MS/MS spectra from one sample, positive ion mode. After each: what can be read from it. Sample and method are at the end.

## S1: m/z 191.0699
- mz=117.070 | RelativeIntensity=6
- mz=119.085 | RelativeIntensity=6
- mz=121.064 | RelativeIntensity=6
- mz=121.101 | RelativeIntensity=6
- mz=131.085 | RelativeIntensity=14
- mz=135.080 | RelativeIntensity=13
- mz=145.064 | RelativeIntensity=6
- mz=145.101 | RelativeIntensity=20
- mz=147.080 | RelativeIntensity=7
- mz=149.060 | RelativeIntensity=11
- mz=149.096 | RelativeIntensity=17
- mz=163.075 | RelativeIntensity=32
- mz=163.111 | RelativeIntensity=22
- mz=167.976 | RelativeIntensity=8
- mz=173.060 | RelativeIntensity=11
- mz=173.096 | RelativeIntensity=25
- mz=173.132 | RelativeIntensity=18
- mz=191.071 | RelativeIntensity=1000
Ion formula probably C11H11O3+. Eluted at 338 s.

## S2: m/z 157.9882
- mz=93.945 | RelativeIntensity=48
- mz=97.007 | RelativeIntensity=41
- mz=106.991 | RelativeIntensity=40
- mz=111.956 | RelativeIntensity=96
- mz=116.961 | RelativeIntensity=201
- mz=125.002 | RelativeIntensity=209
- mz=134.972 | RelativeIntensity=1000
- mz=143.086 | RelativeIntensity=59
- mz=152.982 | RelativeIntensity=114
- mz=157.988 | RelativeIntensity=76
Reads as inorganic or metal-containing ion. Estimated probability 0.80. Eluted at 338 s.

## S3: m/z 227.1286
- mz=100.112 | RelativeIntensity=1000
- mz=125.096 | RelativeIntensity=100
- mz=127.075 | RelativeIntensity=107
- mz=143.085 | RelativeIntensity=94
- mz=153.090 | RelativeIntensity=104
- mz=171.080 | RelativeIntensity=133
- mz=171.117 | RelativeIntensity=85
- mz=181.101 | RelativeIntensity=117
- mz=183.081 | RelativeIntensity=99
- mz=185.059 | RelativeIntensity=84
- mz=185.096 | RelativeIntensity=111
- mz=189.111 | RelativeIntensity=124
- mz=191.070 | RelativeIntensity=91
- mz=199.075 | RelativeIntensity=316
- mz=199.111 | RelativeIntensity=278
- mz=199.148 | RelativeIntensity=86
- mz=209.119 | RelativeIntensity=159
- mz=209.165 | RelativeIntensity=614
Mass differences fit H2O to 209.119. Low-mass fragments fit 127.075 C7H11O2+, 125.096 C8H13O+, 100.112 C6H14N+. Eluted at 339 s.

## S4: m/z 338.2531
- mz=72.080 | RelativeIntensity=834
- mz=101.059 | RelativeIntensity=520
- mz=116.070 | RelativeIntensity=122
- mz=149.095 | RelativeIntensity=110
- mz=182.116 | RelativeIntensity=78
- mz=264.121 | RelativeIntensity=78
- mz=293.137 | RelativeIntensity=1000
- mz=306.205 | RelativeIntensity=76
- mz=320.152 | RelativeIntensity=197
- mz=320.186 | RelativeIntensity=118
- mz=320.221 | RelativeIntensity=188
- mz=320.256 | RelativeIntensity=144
Low-mass fragments fit 116.070 C5H10NO2+, 101.059 C5H9O2+, 72.080 C4H10N+. Eluted at 340 s.

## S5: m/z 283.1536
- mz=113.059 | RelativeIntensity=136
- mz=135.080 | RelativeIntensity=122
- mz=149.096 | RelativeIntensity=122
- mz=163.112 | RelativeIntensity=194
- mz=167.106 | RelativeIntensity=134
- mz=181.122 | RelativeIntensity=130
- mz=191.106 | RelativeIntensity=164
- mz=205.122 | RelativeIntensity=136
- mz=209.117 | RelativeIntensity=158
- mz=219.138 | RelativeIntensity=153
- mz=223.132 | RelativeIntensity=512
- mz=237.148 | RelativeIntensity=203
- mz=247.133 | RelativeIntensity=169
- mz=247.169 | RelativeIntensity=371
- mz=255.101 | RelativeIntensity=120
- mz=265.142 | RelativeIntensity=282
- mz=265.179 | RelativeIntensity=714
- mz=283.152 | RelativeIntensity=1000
Ion C15H23O5+, likely [M+H]+ of C15H22O5; structure open. Estimated probability 0.92. Eluted at 340 s.
Peak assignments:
- 283.152: precursor
- 265.142: C15H21O4+ (H2O lost)
- 247.133: C15H19O3+ (2 H2O lost)
- 237.148: C14H21O3+ (CH2O2 lost)
- 223.132: C13H19O3+ (C2H4O2 lost)
- 219.138: C14H19O2+ (CH2O2 + H2O lost)
- 209.117: C12H17O3+ (C3H6O2 lost)
- 205.122: C13H17O2+ (C2H6O3 lost)
- 191.106: C12H15O2+ (C3H8O3 lost)
- 181.122: C11H17O2+
- 167.106: C10H15O2+
- 163.112: C11H15O+
- 149.096: C10H13O+
- 135.080: C9H11O+
- 113.059: C6H9O2+
Candidates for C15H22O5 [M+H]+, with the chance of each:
- artemisinin, CC1CCC2C(C)C(=O)OC3OC4(C)CCC1C32OO4, p=0.17
- CC1CCC2CC(=O)OC3(C)OC4(C)CCC1C23OO4, p=0.05
- CC1COC2OC3(C)CCC4C(C)C(=O)CC1C24OO3, p=0.03
- not listed, p=0.75

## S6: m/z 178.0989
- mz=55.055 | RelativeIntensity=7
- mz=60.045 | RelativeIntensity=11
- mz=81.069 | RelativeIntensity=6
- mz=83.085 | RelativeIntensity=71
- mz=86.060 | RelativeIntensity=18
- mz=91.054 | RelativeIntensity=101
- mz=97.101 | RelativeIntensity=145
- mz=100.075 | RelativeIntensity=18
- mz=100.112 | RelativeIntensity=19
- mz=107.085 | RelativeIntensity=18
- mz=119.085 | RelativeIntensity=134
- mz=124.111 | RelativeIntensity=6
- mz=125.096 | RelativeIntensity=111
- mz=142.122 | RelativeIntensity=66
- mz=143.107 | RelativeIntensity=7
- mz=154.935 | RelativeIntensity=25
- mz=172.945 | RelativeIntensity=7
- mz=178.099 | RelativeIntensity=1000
The ion is C8H17ClNO+. A better scan would help confirm this. Eluted at 341 s.

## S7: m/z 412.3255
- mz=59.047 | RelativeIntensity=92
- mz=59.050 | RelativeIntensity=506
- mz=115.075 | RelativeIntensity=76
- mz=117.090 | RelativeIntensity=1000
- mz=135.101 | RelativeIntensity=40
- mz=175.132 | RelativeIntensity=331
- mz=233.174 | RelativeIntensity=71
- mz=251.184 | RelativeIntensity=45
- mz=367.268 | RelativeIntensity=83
Ion C20H46NO7+, likely [M+NH4]+ of C20H42O7; structure open. Estimated probability 0.86. Eluted at 348 s.
Peak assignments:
- 367.268: C18H39O7+ (C2H7N lost)
- 251.184: C12H27O5+
- 175.132: C9H19O3+
- 135.101: C6H15O3+
- 117.090: C6H13O2+
- 115.075: C6H11O2+
- 59.050: C3H7O+
Candidates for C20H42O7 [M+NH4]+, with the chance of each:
- CCOC(C)COC(C)COC(C)COC(C)COC(C)COC(C)CO, p=0.34
- CCOCC(C)OCC(C)OCC(C)OCC(C)OCC(C)OCC(C)O, p=0.25
- not listed, p=0.41

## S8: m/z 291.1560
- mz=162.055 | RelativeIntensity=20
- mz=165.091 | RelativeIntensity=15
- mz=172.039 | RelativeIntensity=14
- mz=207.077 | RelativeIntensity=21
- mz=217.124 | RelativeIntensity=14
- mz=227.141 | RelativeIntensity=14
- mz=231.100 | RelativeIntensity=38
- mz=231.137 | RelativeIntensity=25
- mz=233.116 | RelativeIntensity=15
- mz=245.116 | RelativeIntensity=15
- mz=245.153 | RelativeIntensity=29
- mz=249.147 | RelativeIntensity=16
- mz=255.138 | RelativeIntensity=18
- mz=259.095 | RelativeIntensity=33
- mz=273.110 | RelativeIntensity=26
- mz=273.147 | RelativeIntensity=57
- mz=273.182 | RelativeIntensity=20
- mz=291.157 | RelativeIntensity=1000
Ion formula probably C15H24NaO4+. Eluted at 351 s.

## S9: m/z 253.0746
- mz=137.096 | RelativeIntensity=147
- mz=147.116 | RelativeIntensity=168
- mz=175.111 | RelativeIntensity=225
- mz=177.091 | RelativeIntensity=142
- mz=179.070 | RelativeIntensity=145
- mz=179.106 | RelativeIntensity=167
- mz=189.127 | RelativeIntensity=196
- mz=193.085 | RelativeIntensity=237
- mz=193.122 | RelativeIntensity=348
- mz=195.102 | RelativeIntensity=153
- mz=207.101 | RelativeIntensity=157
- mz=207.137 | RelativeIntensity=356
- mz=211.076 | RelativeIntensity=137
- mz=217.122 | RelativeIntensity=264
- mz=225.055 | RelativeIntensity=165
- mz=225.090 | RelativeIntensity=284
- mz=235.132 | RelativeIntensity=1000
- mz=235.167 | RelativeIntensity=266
Not annotated. Eluted at 352 s.

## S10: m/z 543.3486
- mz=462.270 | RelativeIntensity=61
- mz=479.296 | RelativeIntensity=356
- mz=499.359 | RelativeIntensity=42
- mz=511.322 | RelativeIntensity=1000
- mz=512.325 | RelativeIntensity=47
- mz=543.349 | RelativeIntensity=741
Mass differences fit CH4O to 511.322. Eluted at 354 s.

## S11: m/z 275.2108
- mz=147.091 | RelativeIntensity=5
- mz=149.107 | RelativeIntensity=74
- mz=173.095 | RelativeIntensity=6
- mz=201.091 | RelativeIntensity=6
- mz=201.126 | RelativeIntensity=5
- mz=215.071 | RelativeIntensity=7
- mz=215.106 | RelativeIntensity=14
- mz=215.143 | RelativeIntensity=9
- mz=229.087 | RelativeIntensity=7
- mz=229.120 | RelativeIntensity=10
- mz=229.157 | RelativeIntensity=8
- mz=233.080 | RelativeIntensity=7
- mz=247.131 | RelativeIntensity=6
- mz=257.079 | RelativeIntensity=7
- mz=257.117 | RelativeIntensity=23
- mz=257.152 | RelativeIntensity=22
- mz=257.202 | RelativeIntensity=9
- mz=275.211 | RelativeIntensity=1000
Ion C17H27N2O+, likely [M+H]+ of C17H26N2O; structure open. Eluted at 360 s.

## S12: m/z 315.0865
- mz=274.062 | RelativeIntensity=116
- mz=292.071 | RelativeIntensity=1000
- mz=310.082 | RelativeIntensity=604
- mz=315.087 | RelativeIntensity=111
Ion formula probably C15H17ClN2NaO2+. Another ion of the same compound would help confirm this. Some main peaks are unassigned, so the spectrum may be mixed. Eluted at 362 s.

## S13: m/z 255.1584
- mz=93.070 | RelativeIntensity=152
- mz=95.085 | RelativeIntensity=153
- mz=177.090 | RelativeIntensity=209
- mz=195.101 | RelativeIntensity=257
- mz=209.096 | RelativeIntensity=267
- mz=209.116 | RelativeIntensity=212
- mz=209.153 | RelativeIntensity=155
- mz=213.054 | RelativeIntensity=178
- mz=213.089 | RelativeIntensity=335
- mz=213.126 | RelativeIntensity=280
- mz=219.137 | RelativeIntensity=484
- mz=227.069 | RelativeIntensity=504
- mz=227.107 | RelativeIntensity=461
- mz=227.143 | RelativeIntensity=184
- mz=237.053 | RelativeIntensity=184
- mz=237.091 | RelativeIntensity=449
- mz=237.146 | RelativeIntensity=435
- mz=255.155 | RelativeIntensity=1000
The ion is C14H23O4+. A better scan would help confirm this. Eluted at 364 s.

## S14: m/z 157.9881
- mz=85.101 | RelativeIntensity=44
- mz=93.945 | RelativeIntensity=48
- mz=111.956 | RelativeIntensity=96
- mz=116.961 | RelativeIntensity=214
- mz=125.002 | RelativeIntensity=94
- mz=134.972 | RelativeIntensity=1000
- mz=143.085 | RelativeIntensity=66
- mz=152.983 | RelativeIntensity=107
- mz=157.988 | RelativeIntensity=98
Reads as inorganic or metal-containing ion. Estimated probability 0.80. Eluted at 368 s.

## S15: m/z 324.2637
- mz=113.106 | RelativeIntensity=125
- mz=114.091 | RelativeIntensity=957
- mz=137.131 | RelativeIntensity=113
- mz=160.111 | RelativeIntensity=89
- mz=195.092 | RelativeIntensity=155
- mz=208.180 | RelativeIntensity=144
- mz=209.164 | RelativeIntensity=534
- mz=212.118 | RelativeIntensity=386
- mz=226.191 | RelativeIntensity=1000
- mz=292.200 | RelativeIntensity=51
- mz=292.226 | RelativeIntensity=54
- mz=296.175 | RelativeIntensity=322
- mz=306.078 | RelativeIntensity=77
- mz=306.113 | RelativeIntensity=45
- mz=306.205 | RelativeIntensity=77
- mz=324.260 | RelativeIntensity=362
Ion C18H34N3O2+, likely [M+H]+ of C18H33N3O2; structure open. Estimated probability 0.72. Eluted at 370 s.
Peak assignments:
- 324.260: precursor
- 226.191: C12H24N3O+ (C6H10O lost)
- 209.164: C12H21N2O+
- 208.180: C12H22N3+
- 160.111: C11H14N+
- 137.131: C10H17+
- 114.091: C6H12NO+
- 113.106: C6H13N2+
Candidates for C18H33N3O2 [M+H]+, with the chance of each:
- CCCCCC(=O)NCCCCCC(=O)NCCCCCC#N (in silico), p=0.10
- not listed, p=0.90

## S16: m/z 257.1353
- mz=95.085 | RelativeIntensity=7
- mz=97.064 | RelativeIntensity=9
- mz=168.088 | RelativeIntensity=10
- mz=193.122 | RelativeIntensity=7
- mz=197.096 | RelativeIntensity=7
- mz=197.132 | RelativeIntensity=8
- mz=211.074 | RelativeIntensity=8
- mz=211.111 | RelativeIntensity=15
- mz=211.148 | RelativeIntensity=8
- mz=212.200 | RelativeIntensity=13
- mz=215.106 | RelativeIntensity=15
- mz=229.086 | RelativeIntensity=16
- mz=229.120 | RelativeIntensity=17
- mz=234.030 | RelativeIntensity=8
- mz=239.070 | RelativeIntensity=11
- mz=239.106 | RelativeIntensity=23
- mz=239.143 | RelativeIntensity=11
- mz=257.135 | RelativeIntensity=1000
The ion is C11H22NaO5+. Another ion of the same compound would help confirm this. Eluted at 371 s.

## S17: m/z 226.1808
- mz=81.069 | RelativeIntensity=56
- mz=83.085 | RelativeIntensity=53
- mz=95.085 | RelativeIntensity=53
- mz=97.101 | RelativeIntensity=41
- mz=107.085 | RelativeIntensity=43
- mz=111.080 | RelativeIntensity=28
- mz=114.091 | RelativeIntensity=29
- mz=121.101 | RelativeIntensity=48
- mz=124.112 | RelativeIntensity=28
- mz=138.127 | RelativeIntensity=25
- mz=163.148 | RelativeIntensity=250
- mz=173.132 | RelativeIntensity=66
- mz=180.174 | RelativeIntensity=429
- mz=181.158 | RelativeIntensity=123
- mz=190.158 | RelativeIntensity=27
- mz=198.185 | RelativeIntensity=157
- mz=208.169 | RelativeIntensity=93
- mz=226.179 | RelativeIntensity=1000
Mass differences fit H2O to 208.169, CO to 198.185, CH3NO to 181.158, CH2O2 to 180.174. Low-mass fragments fit 163.148 C12H19+, 138.127 C9H16N+, 124.112 C8H14N+, 121.101 C9H13+, 114.091 C6H12NO+, 111.080 C7H11O+, 107.085 C8H11+, 97.101 C7H13+, 95.085 C7H11+, 83.085 C6H11+, 81.069 C6H9+. Eluted at 381 s.

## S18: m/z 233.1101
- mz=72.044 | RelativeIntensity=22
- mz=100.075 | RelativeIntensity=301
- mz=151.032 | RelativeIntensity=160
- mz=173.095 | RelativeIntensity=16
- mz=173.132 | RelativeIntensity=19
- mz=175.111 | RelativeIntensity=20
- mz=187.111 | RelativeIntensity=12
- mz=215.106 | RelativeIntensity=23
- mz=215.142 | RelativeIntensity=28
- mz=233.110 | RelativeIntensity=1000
Ion formula probably C13H17N2S+. A better scan would help confirm this. Eluted at 383 s.

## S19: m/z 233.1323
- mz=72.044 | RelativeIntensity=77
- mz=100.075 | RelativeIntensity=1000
Low-mass fragments fit 100.075 C5H10NO+, 72.044 C3H6NO+. Eluted at 385 s.

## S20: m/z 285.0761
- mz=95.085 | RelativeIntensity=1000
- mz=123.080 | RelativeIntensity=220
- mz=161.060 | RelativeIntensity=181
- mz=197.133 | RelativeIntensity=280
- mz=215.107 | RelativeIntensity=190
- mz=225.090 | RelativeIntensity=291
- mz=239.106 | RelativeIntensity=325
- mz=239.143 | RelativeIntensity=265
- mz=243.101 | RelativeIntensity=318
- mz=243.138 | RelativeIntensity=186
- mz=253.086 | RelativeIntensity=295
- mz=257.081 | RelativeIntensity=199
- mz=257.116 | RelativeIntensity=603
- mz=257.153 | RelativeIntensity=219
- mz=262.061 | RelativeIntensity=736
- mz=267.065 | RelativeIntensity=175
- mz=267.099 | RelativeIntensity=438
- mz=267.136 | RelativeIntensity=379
Mass differences fit H2O to 267.065, CO to 257.081. Eluted at 385 s.

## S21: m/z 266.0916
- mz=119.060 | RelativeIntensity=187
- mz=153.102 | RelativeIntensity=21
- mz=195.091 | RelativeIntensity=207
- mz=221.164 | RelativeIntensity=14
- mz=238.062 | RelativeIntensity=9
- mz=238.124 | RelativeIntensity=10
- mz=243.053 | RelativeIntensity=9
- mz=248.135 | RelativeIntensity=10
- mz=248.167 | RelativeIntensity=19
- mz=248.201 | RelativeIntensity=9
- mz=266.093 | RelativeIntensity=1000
Low-mass fragments fit 119.060 C7H7N2+. Ranked ion formulas (unconfirmed): C15H12N3O2+ (37% of fragment height). Eluted at 385 s.

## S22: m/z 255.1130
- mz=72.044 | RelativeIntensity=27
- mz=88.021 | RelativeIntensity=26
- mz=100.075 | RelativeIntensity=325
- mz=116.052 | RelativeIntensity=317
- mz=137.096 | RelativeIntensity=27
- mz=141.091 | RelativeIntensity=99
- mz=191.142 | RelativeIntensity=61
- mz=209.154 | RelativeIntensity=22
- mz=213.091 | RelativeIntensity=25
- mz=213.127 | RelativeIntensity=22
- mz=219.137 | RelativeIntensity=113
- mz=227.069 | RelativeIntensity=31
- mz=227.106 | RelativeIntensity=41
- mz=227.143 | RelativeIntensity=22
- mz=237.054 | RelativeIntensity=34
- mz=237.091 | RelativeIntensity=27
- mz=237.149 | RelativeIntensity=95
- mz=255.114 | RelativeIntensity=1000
Mass differences fit HCl to 219.137. Low-mass fragments fit 141.091 C8H13O2+, 137.096 C9H13O+, 100.075 C5H10NO+, 72.044 C3H6NO+. Eluted at 387 s.

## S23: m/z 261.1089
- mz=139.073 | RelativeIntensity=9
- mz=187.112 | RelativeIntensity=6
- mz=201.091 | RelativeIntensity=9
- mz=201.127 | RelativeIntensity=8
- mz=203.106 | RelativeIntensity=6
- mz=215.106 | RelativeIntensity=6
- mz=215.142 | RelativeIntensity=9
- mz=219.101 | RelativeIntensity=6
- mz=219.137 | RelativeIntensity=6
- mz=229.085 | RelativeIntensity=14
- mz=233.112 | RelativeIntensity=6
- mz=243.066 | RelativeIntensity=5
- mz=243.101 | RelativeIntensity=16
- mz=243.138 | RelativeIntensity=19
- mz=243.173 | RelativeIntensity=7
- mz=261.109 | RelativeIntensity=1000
Ion formula probably C13H18NaO4+. A better scan would help confirm this. Eluted at 397 s.

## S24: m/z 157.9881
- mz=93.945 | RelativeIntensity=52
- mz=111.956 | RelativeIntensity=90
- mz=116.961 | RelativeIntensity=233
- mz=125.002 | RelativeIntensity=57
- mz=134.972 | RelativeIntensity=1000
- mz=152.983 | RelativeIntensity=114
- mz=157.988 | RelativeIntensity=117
Reads as inorganic or metal-containing ion. Estimated probability 0.80. Eluted at 406 s.

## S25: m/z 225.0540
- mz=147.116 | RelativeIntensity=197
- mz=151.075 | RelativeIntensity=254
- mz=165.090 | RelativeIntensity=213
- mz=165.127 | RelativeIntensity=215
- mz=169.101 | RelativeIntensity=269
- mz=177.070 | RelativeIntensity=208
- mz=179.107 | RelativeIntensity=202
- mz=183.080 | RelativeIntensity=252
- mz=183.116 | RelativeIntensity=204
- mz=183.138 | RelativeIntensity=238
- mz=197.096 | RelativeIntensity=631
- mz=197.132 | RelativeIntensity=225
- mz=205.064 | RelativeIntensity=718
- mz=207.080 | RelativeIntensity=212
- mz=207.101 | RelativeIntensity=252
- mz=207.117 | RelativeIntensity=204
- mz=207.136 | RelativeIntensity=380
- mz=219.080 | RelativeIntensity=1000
Low-mass fragments fit 151.075 C9H11O2+. Eluted at 408 s.

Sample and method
Source given for the study: environmental samples
Acquired on: LTQ Orbitrap Elite
This injection: site: Imperial Beach; method: LC-MS/MS positive mode, LTQ Orbitrap Elite; setting: coastal air; latitude and longitude as deposited: 32.58 N, 117.13 W; material: aerosol
Dataset: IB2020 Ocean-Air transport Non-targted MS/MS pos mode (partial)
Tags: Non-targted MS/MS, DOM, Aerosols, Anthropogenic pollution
